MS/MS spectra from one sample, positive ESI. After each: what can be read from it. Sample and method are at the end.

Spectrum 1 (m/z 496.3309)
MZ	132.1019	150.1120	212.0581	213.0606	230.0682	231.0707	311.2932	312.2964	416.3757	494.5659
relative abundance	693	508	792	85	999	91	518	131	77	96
annotation	C6H14NO2+	C6H16NO3+	C6H14NO5S+	-	-	-	-	-	-	-
ID: Ion C24H50NO7S+, likely [M+H]+ of C24H49NO7S; structure open. (p = 0.93). Retention time: 452 s.
Ranked candidates for C24H49NO7S [M+H]+: CCCCCCCCCCCCCCCCCC(=O)OCCN(CCO)CCOS(=O)(=O)O (in silico) (0.21); other (0.79)

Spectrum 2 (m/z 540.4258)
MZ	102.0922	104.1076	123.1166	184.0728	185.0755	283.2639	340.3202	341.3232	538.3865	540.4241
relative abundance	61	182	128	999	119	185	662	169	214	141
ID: Small ions: 123.1166 C9H15+, 104.1076 C5H14NO+. Retention time: 442 s.

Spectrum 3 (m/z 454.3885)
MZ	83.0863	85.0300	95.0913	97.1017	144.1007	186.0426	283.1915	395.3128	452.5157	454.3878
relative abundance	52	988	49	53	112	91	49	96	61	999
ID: The ion is C27H52NO4+. This scan alone may not settle the call. Retention time: 455 s.

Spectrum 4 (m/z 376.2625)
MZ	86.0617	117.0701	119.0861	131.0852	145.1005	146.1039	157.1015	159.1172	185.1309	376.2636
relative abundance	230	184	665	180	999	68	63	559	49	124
annotation	-	C9H9+	C9H11+	C10H11+	C11H13+	-	C12H13+	C12H15+	-	precursor
ID: Ion formula probably C26H34NO+. (p = 0.58). Retention time: 450 s.

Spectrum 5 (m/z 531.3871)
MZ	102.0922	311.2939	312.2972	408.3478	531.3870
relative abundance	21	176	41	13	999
annotation	-	C20H39O2+	-	-	precursor
ID: Ion formula probably C27H56NaO8+. This ion alone may not settle the call. (p = 0.73). Retention time: 451 s.

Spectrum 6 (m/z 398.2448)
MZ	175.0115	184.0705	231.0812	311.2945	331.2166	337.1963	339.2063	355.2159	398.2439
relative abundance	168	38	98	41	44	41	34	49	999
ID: The ion is C26H33NNaO+. This ion alone may not settle the call. Retention time: 456 s.

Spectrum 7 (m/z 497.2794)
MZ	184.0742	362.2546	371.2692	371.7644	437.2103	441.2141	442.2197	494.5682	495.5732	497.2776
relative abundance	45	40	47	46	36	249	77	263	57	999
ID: Ion formula probably C24H41N4O5S+. This scan alone may not settle the call. Retention time: 466 s.

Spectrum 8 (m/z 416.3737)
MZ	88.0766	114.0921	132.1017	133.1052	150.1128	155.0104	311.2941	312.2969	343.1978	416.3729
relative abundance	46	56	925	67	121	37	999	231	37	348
annotation	C4H10NO+	C6H12NO+	C6H14NO2+	-	C6H16NO3+	-	C20H39O2+ loss of C4H11NO2	-	-	precursor
ID: Ion C24H50NO4+, likely [M+H]+ of C24H49NO4; structure open. This ion alone may not settle the call. (p = 0.72). Retention time: 441 s.

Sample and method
Source: Mus musculus
MS platform: impact
Preparation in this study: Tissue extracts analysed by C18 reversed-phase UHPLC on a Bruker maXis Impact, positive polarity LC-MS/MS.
Sample: method: C18 RP-UHPLC positive maXis Impact; material: vagina; treatment: GBS colonization
